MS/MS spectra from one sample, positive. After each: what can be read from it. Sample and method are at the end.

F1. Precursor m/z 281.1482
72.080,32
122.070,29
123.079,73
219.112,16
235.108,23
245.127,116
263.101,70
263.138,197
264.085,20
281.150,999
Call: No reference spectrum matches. No formula scored well. Mass differences fit H2O to 263.138, 2 H2O to 245.127. Small ions: 122.070 C6H8N3+, 72.080 C4H10N+. Observed at 1.7 min.

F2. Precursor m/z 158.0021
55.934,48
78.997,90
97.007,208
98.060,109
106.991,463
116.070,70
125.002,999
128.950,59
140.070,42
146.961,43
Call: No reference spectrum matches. No formula scored well. Observed at 1.6 min.

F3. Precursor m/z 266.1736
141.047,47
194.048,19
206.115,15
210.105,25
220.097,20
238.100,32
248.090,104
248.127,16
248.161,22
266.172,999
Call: Ion formula probably C15H24NO3+. This scan alone may not settle the call. Observed at 1.7 min.

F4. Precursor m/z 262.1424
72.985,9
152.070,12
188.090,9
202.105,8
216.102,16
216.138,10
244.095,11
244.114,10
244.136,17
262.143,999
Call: Ion formula probably C15H20NO3+. Observed at 1.6 min.

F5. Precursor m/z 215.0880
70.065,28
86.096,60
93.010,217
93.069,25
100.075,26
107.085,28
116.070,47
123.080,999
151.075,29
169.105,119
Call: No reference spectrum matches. No formula scored well. Observed at 1.7 min.

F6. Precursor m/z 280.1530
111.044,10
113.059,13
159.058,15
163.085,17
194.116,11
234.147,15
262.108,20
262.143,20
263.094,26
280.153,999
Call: Ion formula probably C15H22NO4+. (p = 0.89). Observed at 1.6 min.
Annotated peaks: 111.044: C6H7O2+ (C9H15NO2 lost); 113.059: C6H9O2+ (C9H13NO2 lost); 194.116: C11H16NO2+ (C4H6O2 lost); 234.147: C14H20NO2+ (CH2O2 lost); 262.143: C15H20NO3+ (H2O lost); 280.153: C15H22NO4+ precursor

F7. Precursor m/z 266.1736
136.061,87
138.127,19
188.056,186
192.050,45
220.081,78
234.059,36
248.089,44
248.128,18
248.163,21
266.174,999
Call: Ion formula probably C15H24NO3+. This scan alone may not settle the call. Observed at 1.8 min.

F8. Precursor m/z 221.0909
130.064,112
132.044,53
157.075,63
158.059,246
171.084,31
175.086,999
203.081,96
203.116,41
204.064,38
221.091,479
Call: Tentatively Oxindolylalanine, NC(CC1C(=O)Nc2ccccc21)C(=O)O (C11H12N2O3, [M+H]+). Likely class: Indoles and derivatives. (p = 0.64). Observed at 1.6 min.
Annotated peaks: 130.064: C9H8N+ (C2H5NO3 lost); 132.044: C8H6NO+ (C3H7NO2 lost); 157.075: C10H9N2+ (CH2O2 + H2O lost); 158.059: C10H8NO+ (CH5NO2 lost); 175.086: C10H11N2O+ (CH2O2 lost); 203.081: C11H11N2O2+ (H2O lost); 221.091: C11H13N2O3+ precursor
Candidates for C11H12N2O3 [M+H]+, with the chance of each: Oxindolylalanine, NC(CC1C(=O)Nc2ccccc21)C(=O)O (64%); O=C(O)C1CC2c3ccccc3NOC2N1 (4%); 2-(3-amino-2-oxo-3,4-dihydro-1H-quinolin-4-yl)acetic acid, NC1C(=O)Nc2ccccc2C1CC(=O)O (4%); O=C(O)C1CC2(O)c3ccccc3NC2N1 (3%); none of these (25%)

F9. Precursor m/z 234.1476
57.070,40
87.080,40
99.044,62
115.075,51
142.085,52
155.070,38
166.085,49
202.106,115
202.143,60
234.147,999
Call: Ion formula C14H20NO2+; adduct and structure open. This scan alone may not settle the call. (p = 0.95). Observed at 1.7 min.
Annotated peaks: 57.070: C4H9+ (C10H11NO2 lost); 87.080: C5H11O+ (C9H9NO lost); 99.044: C5H7O2+ (C9H13N lost); 115.075: C6H11O2+ (C8H9N lost); 142.085: C7H12NO2+ (C7H8 lost); 166.085: C9H12NO2+ (C5H8 lost); 234.147: C14H20NO2+ precursor

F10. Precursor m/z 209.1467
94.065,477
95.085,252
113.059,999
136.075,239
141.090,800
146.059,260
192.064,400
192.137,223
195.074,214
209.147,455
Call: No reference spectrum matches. No formula scored well. Observed at 1.6 min.

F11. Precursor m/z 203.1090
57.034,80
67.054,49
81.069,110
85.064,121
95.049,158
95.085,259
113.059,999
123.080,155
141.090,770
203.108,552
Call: Ion C10H19O2S+, likely [M]+ of C10H19O2S; structure open. (p = 0.86). Observed at 1.7 min.
Annotated peaks: 57.034: C3H5O+ (C7H14OS lost); 67.054: C5H7+ (C5H12O2S lost); 81.069: C6H9+ (C4H10O2S lost); 85.064: C5H9O+ (C5H10OS lost); 95.049: C6H7O+ (C4H12OS lost); 95.085: C7H11+ (C3H8O2S lost); 113.059: C6H9O2+ (C4H10S lost); 123.080: C8H11O+ (C2H8OS lost); 141.090: C8H13O2+ (C2H6S lost); 203.108: C10H19O2S+ precursor

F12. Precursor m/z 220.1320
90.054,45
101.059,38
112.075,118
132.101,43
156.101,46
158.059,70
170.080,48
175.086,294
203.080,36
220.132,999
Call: Ion C13H18NO2+, likely [M+H]+ of C13H17NO2; structure open. (p = 0.78). Observed at 1.8 min.
Annotated peaks: 90.054: C3H8NO2+ (C10H10 lost); 101.059: C5H9O2+ (C8H9N lost); 112.075: C6H10NO+ (C7H8O lost); 132.101: C6H14NO2+ (C7H4 lost); 156.101: C8H14NO2+ (C5H4 lost); 158.059: C10H8NO+ (C3H10O lost); 220.132: C13H18NO2+ precursor

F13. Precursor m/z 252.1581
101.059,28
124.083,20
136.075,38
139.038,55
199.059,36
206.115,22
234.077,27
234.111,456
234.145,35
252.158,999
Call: Ion formula probably C14H22NO3+. Observed at 1.7 min.

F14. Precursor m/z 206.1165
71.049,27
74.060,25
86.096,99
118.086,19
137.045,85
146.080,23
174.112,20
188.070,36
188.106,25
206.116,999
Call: Ion formula probably C12H16NO2+. (p = 0.84). Observed at 1.6 min.
Annotated peaks: 71.049: C4H7O+ (C8H9NO lost); 74.060: C3H8NO+ (C9H8O lost); 86.096: C5H12N+ (C7H4O2 lost); 118.086: C5H12NO2+ (C7H4 lost); 188.106: C12H14NO+ (H2O lost); 206.116: C12H16NO2+ precursor

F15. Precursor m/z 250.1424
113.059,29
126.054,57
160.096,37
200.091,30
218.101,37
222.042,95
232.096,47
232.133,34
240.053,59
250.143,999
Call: Ion formula probably C14H20NO3+. (p = 0.72). Observed at 1.6 min.
Annotated peaks: 113.059: C6H9O2+ (C8H11NO lost); 126.054: C6H8NO2+ (C8H12O lost); 160.096: C7H14NO3+ (C7H6 lost); 250.143: C14H20NO3+ precursor

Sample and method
Listed for the study as a whole: environmental samples, Synechococcus
Instrument: Q Exactive Plus
Preparation in this study: Solid-phase extraction (PPL) of marine DOM; reversed-phase LC-MS/MS, positive mode, Q Exactive Plus.
Material: marine dissolved organic matter mixed with algal extract
Method: positive mode MS2, Q Exactive Plus
Data set: DOM Inter-Laboratory-LCMS-2021-Lab030
MassIVE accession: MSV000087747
